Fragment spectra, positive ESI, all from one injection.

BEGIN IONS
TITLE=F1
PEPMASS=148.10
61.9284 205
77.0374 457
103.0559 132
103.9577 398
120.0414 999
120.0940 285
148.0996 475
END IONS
Likely inorganic or metal-containing ion. This scan alone may not settle the call. Estimated probability 0.77. RT = 348 s

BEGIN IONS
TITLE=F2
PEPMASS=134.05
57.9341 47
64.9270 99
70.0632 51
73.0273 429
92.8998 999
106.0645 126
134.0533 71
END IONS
Likely inorganic or metal-containing ion. This scan alone may not settle the call. Estimated probability 0.78. RT = 348 s

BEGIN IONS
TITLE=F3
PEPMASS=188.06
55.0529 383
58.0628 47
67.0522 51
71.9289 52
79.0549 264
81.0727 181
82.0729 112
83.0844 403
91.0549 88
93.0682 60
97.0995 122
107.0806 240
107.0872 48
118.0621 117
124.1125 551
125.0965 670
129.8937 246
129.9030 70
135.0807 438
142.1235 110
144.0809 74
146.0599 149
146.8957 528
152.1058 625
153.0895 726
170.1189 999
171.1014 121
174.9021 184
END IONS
Likely inorganic or metal-containing ion. This scan alone may not settle the call. Estimated probability 0.78. RT = 347 s

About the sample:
Organism or sample type: Mus musculus
Instrument: ABI Sciex 5600 TripleTOF
Material: serum
Treatment: none (chow diet)
Genotype: wild type
Title: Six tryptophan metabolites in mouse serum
